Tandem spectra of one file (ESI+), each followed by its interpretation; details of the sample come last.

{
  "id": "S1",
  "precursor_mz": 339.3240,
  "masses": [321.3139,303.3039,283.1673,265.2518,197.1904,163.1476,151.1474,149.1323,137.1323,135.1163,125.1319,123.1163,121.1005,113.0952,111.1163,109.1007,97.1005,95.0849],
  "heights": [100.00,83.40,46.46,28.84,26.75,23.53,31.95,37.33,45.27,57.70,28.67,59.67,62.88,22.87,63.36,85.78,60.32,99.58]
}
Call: Ion C22H43O2+, likely [M+H]+ of C22H42O2; structure open. Retention 2031 s.
Peak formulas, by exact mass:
95.0849 C7H11+
97.1005 C7H13+
109.1007 C8H13+
111.1163 C8H15+
113.0952 C7H13O+
121.1005 C9H13+
123.1163 C9H15+
125.1319 C9H17+
135.1163 C10H15+
137.1323 C10H17+
149.1323 C11H17+
151.1474 C11H19+
163.1476 C12H19+
265.2518 C18H33O+
303.3039 C22H39+
321.3139 C22H41O+

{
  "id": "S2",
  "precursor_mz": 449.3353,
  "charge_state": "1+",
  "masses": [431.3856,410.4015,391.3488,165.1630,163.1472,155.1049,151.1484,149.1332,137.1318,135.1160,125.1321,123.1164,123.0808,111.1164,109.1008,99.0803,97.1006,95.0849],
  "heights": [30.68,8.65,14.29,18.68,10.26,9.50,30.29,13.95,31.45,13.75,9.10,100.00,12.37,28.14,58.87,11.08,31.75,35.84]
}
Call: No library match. Candidate ion formulas, none certain: C26H45N2O4+ (69% of fragment height). Small ions: 165.1630 C12H21+, 163.1472 C12H19+, 137.1318 C10H17+, 135.1160 C10H15+, 125.1321 C9H17+, 123.1164 C9H15+, 111.1164 C8H15+, 109.1008 C8H13+, 99.0803 C6H11O+, 97.1006 C7H13+, 95.0849 C7H11+. Retention 2037 s.

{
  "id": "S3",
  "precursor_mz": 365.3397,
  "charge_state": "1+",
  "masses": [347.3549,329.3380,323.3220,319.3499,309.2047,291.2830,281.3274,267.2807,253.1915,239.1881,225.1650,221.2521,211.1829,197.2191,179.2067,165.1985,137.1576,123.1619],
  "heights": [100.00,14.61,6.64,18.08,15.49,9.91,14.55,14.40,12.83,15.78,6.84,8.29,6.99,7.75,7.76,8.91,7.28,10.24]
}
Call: Ion formula C24H45O2+; adduct and structure open. This scan alone may not settle the call. Some main peaks are unassigned, so the spectrum may be mixed. Retention 2048 s.

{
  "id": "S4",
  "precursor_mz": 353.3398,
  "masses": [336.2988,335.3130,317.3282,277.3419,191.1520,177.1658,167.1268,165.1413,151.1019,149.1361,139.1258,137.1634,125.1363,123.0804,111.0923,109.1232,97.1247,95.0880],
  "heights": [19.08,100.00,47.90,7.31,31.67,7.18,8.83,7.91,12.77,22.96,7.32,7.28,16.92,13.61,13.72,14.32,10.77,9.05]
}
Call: Ion formula C23H45O2+; adduct and structure open. This scan alone may not settle the call. Some main peaks are unassigned, so the spectrum may be mixed. Retention 2053 s.

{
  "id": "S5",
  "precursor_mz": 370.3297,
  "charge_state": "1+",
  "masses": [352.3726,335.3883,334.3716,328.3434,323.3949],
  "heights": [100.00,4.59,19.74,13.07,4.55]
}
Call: Tentative composition C22H44NO3+. This scan alone may not settle the call. Some main peaks are unassigned, so the spectrum may be mixed. Retention 2065 s.

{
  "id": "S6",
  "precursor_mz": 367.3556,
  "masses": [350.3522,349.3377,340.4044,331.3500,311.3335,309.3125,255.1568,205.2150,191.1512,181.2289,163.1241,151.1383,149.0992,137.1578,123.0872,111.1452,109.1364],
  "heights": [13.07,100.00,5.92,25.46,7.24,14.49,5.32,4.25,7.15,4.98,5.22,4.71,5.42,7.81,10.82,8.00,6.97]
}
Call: Tentative composition C24H47O2+. Some main peaks are unassigned, so the spectrum may be mixed. Retention 2073 s.

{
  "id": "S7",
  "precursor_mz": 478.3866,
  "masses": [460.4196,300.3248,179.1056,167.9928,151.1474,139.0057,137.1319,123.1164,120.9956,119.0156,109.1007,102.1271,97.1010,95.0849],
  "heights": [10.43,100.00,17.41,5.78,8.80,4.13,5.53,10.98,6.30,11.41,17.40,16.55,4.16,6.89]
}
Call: Tentative composition C29H52NO4+. Retention 2079 s.
Peak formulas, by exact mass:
95.0849 C7H11+
97.1010 C7H13+
102.1271 C6H16N+
109.1007 C8H13+
123.1164 C9H15+
137.1319 C10H17+
151.1474 C11H19+
179.1056 C11H15O2+
300.3248 C19H42NO+

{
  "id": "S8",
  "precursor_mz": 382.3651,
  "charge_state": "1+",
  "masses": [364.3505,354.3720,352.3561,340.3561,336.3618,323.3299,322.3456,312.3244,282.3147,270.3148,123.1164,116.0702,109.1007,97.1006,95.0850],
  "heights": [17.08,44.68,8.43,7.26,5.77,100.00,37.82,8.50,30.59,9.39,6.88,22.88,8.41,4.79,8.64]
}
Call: Ion C24H48NO2+, likely [M+H]+ of C24H47NO2; structure open. Retention 2089 s.
Peak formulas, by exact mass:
95.0850 C7H11+
97.1006 C7H13+
109.1007 C8H13+
116.0702 C5H10NO2+
123.1164 C9H15+
270.3148 C18H40N+
282.3147 C19H40N+
312.3244 C20H42NO+
322.3456 C22H44N+
323.3299 C22H43O+
336.3618 C23H46N+
340.3561 C22H46NO+
352.3561 C23H46NO+
354.3720 C23H48NO+

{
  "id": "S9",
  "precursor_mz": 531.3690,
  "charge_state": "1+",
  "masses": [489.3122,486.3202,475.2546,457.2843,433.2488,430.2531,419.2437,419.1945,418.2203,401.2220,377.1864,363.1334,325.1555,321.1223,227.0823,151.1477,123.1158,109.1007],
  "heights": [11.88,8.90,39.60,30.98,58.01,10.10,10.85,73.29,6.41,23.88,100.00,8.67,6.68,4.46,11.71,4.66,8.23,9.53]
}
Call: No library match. Formula: undetermined. Small ions: 123.1158 C9H15+, 109.1007 C8H13+. Retention 2093 s.

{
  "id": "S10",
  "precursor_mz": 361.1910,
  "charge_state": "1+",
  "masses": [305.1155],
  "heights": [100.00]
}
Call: Tentative composition C21H30O3P+. This scan alone may not settle the call. Some main peaks are unassigned, so the spectrum may be mixed. Retention 2097 s.

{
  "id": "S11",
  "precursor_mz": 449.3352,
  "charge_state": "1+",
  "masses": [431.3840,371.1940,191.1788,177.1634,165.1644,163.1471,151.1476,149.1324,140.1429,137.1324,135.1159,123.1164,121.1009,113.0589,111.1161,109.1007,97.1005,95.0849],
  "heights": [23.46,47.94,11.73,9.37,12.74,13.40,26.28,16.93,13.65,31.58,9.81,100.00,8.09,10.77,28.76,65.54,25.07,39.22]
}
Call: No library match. Formula: undetermined. Small ions: 163.1471 C12H19+, 151.1476 C11H19+, 149.1324 C11H17+, 140.1429 C9H18N+, 137.1324 C10H17+, 135.1159 C10H15+, 123.1164 C9H15+, 121.1009 C9H13+, 111.1161 C8H15+, 109.1007 C8H13+, 97.1005 C7H13+, 95.0849 C7H11+. Retention 2104 s.

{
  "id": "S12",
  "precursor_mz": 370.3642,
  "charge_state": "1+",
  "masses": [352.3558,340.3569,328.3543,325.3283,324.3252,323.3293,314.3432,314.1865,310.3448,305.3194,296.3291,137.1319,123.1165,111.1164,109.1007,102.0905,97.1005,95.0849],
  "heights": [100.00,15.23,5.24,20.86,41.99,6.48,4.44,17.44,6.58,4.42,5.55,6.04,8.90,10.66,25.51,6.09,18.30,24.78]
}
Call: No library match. Formula: undetermined. Small ions: 137.1319 C10H17+, 123.1165 C9H15+, 111.1164 C8H15+, 109.1007 C8H13+, 97.1005 C7H13+, 95.0849 C7H11+. Retention 2128 s.

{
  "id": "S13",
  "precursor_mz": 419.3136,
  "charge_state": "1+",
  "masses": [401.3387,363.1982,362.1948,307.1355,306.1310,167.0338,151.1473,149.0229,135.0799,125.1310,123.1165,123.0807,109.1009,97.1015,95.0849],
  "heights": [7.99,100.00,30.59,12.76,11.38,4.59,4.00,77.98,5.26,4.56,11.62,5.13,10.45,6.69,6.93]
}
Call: Ion C26H43O4+, likely [M+H]+ of C26H42O4; structure open. Retention 2135 s.

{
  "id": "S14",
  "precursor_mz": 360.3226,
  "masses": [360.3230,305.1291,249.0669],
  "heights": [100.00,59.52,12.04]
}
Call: Ion formula C22H43NNaO+; adduct and structure open. Another ion of the same compound would help confirm this. Retention 2143 s.

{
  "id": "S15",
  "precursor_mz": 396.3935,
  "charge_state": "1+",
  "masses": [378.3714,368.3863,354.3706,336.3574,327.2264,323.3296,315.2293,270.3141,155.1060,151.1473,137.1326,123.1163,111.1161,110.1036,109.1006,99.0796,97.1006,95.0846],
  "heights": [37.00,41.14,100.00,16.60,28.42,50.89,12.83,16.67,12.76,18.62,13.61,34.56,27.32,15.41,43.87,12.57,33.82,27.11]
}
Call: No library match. Candidate ion formulas, none certain: C24H50N3O+ (67% of fragment height). Small ions: 155.1060 C9H15O2+, 151.1473 C11H19+, 137.1326 C10H17+, 123.1163 C9H15+, 111.1161 C8H15+, 109.1006 C8H13+, 97.1006 C7H13+, 95.0846 C7H11+. Retention 2150 s.

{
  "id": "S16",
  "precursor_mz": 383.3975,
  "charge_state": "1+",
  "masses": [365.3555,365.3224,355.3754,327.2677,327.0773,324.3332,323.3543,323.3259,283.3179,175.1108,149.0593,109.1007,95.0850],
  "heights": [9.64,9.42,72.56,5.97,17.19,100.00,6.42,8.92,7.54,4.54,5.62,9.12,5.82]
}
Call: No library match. Formula: undetermined. Small ions: 109.1007 C8H13+, 95.0850 C7H11+. Retention 2153 s.

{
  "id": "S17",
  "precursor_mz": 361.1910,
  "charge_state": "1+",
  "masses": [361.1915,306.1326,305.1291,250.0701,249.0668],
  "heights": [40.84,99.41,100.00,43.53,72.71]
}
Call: Tentative composition C21H30O3P+. Class: Benzene and substituted derivatives. Retention 2158 s.
Peak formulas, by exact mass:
249.0668 C13H14O3P+
305.1291 C17H22O3P+
361.1915 precursor
Chance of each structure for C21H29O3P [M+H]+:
CC(C)(C)c1ccc(OP(C)(=O)Oc2ccc(C(C)(C)C)cc2)cc1 0.08
CC(C)(C)c1ccccc1OP(C)(=O)Oc1ccccc1C(C)(C)C (in silico) 0.04
COP(Oc1ccc(C(C)(C)C)cc1)Oc1ccc(C(C)(C)C)cc1 (in silico) 0.03
something else 0.85

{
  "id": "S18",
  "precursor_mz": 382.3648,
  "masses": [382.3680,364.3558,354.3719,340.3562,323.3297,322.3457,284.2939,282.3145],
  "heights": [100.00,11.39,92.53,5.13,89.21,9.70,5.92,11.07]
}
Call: Ion C24H48NO2+, likely [M+H]+ of C24H47NO2; structure open. Retention 2159 s.
Peak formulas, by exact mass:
282.3145 C19H40N+
284.2939 C18H38NO+
322.3457 C22H44N+
323.3297 C22H43O+
340.3562 C22H46NO+
354.3719 C23H48NO+
364.3558 C24H46NO+
382.3680 precursor

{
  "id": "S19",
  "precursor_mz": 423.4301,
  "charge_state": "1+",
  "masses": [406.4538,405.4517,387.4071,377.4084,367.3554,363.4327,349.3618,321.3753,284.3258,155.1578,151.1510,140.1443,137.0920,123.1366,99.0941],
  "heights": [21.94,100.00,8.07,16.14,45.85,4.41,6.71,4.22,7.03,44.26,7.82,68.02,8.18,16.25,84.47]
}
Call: Tentative composition C27H55N2O+. This scan alone may not settle the call. Some main peaks are unassigned, so the spectrum may be mixed. Retention 2183 s.

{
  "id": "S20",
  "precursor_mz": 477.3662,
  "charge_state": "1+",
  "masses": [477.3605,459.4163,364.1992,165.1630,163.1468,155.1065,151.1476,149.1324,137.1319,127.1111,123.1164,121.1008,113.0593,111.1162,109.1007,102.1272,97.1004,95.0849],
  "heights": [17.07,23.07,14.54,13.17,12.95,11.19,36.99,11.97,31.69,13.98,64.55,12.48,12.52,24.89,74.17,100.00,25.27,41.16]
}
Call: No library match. Candidate ion formulas, none certain: C28H49N2O4+ (84% of fragment height). Top candidate: [M+H]+ of C28H48N2O4. Assuming C28H49N2O4+: main product ions: 165.1630 C12H21+, 163.1468 C12H19+, 155.1065 C9H15O2+, 151.1476 C11H19+, 149.1324 C11H17+, 137.1319 C10H17+, 127.1111 C8H15O+, 123.1164 C9H15+, 121.1008 C9H13+, 113.0593 C6H9O2+, 111.1162 C8H15+, 109.1007 C8H13+, 102.1272 C6H16N+, 97.1004 C7H13+, 95.0849 C7H11+. Retention 2196 s.

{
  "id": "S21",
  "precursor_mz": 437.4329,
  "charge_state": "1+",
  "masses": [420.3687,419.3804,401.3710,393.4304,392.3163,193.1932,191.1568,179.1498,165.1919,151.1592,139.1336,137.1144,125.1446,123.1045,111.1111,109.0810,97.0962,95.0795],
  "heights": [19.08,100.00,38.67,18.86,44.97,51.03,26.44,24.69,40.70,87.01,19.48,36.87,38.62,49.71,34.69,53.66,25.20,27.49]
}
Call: Ion formula C29H57O2+; adduct and structure open. This scan alone may not settle the call. Some main peaks are unassigned, so the spectrum may be mixed. Retention 2201 s.

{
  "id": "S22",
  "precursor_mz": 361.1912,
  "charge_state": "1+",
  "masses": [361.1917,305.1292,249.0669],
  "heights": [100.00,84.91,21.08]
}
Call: Tentative composition C21H30O3P+. Class: Benzene and substituted derivatives. Retention 2209 s.
Peak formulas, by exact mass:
249.0669 C13H14O3P+
305.1292 C17H22O3P+
361.1917 precursor
Chance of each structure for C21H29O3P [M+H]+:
CC(C)(C)c1ccc(OP(C)(=O)Oc2ccc(C(C)(C)C)cc2)cc1 0.10
CC(C)(C)c1ccccc1OP(C)(=O)Oc1ccccc1C(C)(C)C (in silico) 0.03
something else 0.87

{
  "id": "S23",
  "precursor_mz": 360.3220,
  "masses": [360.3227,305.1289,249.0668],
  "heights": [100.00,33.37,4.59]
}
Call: Ion formula C22H43NNaO+; adduct and structure open. Another ion of the same compound would help confirm this. Retention 2213 s.

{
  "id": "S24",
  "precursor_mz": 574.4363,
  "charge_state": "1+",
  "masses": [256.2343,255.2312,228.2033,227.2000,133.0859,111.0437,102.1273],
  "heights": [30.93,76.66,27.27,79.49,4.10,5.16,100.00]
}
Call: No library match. Formula: undetermined. Small ions: 111.0437 C6H7O2+, 102.1273 C6H16N+. Retention 2217 s.

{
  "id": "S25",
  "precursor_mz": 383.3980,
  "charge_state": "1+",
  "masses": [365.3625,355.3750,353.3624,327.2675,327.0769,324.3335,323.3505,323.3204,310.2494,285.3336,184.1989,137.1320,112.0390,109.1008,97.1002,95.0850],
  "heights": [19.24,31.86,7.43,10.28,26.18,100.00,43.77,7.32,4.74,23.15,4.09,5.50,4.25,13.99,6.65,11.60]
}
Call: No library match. Formula: undetermined. Small ions: 137.1320 C10H17+, 109.1008 C8H13+, 95.0850 C7H11+. Retention 2223 s.

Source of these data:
Organism or sample type: Homo sapiens
Instrument: LTQ Orbitrap Velos
Study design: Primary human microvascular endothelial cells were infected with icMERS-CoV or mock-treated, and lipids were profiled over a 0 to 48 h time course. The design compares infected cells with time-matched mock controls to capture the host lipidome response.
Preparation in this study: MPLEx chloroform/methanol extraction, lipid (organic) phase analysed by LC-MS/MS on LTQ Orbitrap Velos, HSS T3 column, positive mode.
Extract: MPLEx chloroform phase (lipids)
Time: 24 h
Treatment: icMERS-CoV infection
Method: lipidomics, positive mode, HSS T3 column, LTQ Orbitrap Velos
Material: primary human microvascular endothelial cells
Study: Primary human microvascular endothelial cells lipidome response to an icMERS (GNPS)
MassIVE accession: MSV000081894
